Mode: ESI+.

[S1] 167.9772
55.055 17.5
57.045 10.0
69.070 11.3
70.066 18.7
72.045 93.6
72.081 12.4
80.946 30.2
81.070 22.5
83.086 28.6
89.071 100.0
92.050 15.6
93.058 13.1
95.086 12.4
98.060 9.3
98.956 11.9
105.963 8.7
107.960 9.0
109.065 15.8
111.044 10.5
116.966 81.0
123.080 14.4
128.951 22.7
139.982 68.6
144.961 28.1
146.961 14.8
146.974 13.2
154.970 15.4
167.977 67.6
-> Neutral losses: CO to 139.982. Retention time: 0.6 min.

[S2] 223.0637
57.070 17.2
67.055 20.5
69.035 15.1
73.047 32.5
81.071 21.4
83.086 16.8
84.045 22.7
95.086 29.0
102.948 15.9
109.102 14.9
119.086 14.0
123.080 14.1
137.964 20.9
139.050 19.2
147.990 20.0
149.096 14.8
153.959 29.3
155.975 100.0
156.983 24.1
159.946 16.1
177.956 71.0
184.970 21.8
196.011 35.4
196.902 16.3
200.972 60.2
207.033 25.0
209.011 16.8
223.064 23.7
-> Low-mass fragments fit 119.086 C9H11+, 95.086 C7H11+, 84.045 C4H6NO+, 83.086 C6H11+, 57.070 C4H9+. Commonly read as 84.045 (glutamate or glutamine fragment), though other structures fit. Retention time: 0.6 min.

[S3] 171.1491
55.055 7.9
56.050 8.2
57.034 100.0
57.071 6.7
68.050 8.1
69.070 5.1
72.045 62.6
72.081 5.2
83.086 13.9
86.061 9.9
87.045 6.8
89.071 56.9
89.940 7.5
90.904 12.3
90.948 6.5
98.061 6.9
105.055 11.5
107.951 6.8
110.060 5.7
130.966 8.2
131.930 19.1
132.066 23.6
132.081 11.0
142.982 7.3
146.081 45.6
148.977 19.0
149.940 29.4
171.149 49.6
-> Ion C9H19N2O+, likely [M+H]+ of C9H18N2O; structure open. Confidence 0.80. Retention time: 0.6 min.
Assigned peaks: m/z 55.055 C4H7+; m/z 56.050 C3H6N+; m/z 57.034 C3H5O+; m/z 57.071 C4H9+; m/z 68.050 C4H6N+; m/z 69.070 C5H9+; m/z 72.045 C3H6NO+; m/z 72.081 C4H10N+; m/z 83.086 C6H11+; m/z 86.061 C4H8NO+; m/z 89.071 C3H9N2O+; m/z 98.061 C5H8NO+; m/z 171.149 precursor

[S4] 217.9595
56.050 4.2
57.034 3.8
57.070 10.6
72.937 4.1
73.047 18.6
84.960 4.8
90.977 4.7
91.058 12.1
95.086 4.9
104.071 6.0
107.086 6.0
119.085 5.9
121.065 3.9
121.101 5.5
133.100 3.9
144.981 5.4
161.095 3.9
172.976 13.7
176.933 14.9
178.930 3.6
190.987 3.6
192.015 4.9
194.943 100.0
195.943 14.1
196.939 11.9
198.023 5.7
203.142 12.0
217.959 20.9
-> No annotation. Retention time: 0.6 min.

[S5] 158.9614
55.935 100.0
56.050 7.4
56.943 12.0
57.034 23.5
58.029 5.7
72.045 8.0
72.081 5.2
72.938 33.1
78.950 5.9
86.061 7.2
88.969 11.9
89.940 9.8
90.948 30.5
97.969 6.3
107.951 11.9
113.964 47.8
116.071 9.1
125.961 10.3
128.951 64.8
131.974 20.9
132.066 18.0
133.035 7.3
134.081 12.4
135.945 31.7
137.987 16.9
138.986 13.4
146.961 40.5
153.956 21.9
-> Reads as inorganic or metal-containing ion. Confidence 0.80. Retention time: 0.6 min.

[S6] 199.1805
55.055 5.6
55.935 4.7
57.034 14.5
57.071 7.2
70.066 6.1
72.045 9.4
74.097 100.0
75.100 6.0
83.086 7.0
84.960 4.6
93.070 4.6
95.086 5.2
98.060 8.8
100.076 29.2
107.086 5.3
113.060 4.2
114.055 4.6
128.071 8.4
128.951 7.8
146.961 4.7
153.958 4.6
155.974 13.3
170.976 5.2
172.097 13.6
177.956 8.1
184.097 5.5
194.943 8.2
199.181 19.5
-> Ion C11H23N2O+, likely [M+H]+ of C11H22N2O; structure open. Confidence 0.90. Retention time: 0.7 min.
Ranked candidates for C11H22N2O [M+H]+: 3-cyclohexyl-1,1-diethylurea, CCN(CC)C(=O)NC1CCCCC1, p=0.45; something else, p=0.55
Assigned peaks: m/z 55.055 C4H7+; m/z 57.034 C3H5O+; m/z 57.071 C4H9+; m/z 70.066 C4H8N+; m/z 72.045 C3H6NO+; m/z 74.097 C4H12N+; m/z 83.086 C6H11+; m/z 93.070 C7H9+; m/z 95.086 C7H11+; m/z 98.060 C5H8NO+; m/z 100.076 C5H10NO+; m/z 107.086 C8H11+; m/z 199.181 precursor

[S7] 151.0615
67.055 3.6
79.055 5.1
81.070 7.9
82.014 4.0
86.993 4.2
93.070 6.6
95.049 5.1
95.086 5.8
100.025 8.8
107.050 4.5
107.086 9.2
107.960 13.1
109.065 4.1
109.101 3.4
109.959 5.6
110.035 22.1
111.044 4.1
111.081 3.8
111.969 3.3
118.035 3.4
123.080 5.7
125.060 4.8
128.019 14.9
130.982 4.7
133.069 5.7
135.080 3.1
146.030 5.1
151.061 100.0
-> Ion formula probably C6H7N4O+. Retention time: 0.9 min.

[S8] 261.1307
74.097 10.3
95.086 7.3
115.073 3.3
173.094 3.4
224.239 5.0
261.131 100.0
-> Ion formula probably C10H22NaO6+. This ion alone may not settle the call. Retention time: 0.9 min.

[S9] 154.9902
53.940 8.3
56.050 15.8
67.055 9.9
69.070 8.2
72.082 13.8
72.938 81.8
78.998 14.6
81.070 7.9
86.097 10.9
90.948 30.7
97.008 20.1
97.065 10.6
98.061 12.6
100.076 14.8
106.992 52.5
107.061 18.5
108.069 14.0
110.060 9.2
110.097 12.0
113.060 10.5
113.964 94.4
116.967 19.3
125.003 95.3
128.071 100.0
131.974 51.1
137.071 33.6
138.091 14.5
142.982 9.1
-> Likely iron adduct ion: FeC4H7N2O+. Confidence 0.90. Retention time: 0.9 min.

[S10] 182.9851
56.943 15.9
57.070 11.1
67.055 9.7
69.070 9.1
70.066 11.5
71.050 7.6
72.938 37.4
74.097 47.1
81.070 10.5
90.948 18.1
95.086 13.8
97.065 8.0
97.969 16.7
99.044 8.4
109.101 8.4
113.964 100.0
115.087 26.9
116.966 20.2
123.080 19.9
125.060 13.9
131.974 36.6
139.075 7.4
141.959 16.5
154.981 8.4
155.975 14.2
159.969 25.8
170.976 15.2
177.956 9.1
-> Likely iron adduct ion: FeC5H7N2O2+. A better scan would help confirm this. Confidence 0.92. Retention time: 0.9 min.

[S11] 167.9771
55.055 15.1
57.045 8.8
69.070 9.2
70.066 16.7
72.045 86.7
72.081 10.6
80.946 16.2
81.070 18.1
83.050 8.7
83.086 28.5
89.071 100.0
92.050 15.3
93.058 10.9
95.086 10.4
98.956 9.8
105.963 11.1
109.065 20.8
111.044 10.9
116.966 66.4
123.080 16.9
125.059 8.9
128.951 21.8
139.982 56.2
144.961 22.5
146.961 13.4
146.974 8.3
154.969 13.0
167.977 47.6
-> Neutral losses: CO to 139.982. Retention time: 0.9 min.

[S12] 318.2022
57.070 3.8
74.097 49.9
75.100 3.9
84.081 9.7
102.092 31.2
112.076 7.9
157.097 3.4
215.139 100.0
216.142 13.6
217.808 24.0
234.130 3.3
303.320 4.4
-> Ion formula probably C14H28N3O5+. This spectrum alone may not be enough to confirm it. Confidence 0.54. Retention time: 1.0 min.
Ranked candidates for C14H27N3O5 [M+H]+: Val-Thr-Val, CC(C)C(N)C(=O)NC(C(=O)NC(C(=O)O)C(C)C)C(C)O, p=0.22; something else, p=0.78
Assigned peaks: m/z 74.097 C4H12N+; m/z 84.081 C5H10N+; m/z 102.092 C5H12NO+; m/z 112.076 C6H10NO+; m/z 215.139 C10H19N2O3+

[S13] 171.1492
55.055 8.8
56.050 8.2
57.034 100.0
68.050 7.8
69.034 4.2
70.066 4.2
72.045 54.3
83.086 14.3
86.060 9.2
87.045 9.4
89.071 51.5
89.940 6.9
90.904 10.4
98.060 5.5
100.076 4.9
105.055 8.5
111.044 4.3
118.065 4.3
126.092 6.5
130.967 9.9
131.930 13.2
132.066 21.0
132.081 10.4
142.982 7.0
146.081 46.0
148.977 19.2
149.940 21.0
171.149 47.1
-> Ion C9H19N2O+, likely [M+H]+ of C9H18N2O; structure open. Confidence 0.80. Retention time: 1.0 min.
Assigned peaks: m/z 55.055 C4H7+; m/z 56.050 C3H6N+; m/z 57.034 C3H5O+; m/z 68.050 C4H6N+; m/z 69.034 C4H5O+; m/z 70.066 C4H8N+; m/z 72.045 C3H6NO+; m/z 83.086 C6H11+; m/z 86.060 C4H8NO+; m/z 89.071 C3H9N2O+; m/z 98.060 C5H8NO+; m/z 100.076 C5H10NO+; m/z 126.092 C7H12NO+; m/z 171.149 precursor

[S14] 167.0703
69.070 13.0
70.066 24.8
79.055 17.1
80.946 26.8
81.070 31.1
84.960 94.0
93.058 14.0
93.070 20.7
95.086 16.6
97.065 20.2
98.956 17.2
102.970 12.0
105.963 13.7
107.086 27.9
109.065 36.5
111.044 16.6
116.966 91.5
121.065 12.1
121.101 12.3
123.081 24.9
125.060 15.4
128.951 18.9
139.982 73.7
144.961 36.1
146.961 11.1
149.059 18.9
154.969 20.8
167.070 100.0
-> Neutral losses: H2O to 149.059, CO2 to 123.081, C2H2O3 to 93.070, C3H2O3 to 81.070. Low-mass fragments fit 125.060 C7H9O2+, 123.081 C8H11O+, 121.065 C8H9O+, 111.044 C6H7O2+, 109.065 C7H9O+, 107.086 C8H11+, 97.065 C6H9O+, 95.086 C7H11+, 93.070 C7H9+, 79.055 C6H7+, 69.070 C5H9+. Retention time: 1.1 min.

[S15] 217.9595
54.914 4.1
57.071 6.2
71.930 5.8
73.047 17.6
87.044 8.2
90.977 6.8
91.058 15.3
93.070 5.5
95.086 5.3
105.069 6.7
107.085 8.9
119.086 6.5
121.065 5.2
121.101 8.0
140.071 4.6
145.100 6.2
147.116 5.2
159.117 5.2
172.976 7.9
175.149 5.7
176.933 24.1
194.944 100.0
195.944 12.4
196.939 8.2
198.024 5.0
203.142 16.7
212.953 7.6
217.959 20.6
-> Reads as inorganic or metal-containing ion. A better scan would help confirm this. Confidence 0.78. Retention time: 1.2 min.

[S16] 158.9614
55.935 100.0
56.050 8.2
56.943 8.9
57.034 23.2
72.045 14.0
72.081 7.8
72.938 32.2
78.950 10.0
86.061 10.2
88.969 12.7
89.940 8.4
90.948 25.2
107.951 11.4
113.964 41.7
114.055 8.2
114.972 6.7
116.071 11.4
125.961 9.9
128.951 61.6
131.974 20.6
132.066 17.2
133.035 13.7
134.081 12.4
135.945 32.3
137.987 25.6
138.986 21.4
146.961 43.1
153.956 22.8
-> Reads as inorganic or metal-containing ion. Confidence 0.80. Retention time: 1.2 min.

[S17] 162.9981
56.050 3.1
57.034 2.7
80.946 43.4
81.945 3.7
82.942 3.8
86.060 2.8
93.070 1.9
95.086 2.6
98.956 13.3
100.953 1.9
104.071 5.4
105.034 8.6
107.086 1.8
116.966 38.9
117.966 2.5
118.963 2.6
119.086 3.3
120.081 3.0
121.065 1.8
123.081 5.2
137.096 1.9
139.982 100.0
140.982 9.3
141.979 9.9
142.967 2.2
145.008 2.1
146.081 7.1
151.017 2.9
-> Reads as inorganic or metal-containing ion. Confidence 0.80. Retention time: 1.2 min.

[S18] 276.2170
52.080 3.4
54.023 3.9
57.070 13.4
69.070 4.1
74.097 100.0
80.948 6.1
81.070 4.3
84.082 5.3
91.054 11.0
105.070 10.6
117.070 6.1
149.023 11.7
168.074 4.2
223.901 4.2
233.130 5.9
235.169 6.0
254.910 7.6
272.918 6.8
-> Ion formula probably C14H30NO4+. Confidence 0.85. Retention time: 1.3 min.
Assigned peaks: m/z 57.070 C4H9+; m/z 69.070 C5H9+; m/z 74.097 C4H12N+; m/z 81.070 C6H9+; m/z 84.082 C5H10N+; m/z 91.054 C7H7+; m/z 105.070 C8H9+; m/z 117.070 C9H9+

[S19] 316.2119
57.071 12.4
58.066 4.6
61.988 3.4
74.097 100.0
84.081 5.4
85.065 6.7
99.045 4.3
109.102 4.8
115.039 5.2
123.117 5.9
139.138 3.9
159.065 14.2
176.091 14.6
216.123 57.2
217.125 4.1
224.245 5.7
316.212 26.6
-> Ion C16H30NO5+, likely [M+H]+ of C16H29NO5; structure open. Confidence 0.87. Retention time: 1.3 min.
Ranked candidates for C16H29NO5 [M+H]+: COC(=O)CCC(=O)OCCN1C(C)(C)CC(O)CC1(C)C, p=0.45; C=C(CC(=O)OC)OOCCN1C(C)(C)CC(O)CC1(C)C, p=0.14; CC1(C)CC(O)CC(C)(C)N1CCOC(=O)CCCC(=O)O (in silico), p=0.03; something else, p=0.38
Assigned peaks: m/z 57.071 C4H9+; m/z 58.066 C3H8N+; m/z 74.097 C4H12N+; m/z 84.081 C5H10N+; m/z 85.065 C5H9O+; m/z 99.045 C5H7O2+; m/z 109.102 C8H13+; m/z 115.039 C5H7O3+; m/z 159.065 C7H11O4+; m/z 176.091 C7H14NO4+; m/z 216.123 C10H18NO4+; m/z 316.212 precursor

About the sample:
Source given for the study: environmental samples
Acquired on: Q Exactive HF
Preparation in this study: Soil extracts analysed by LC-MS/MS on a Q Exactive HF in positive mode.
Material: forest soil
Method: positive mode LC-MS/MS, Q Exactive HF
Setting: forest
Data set: Tuebingen Forest Soil Meta-Metabolome
Keywords: Soil, Meta-Metabolome
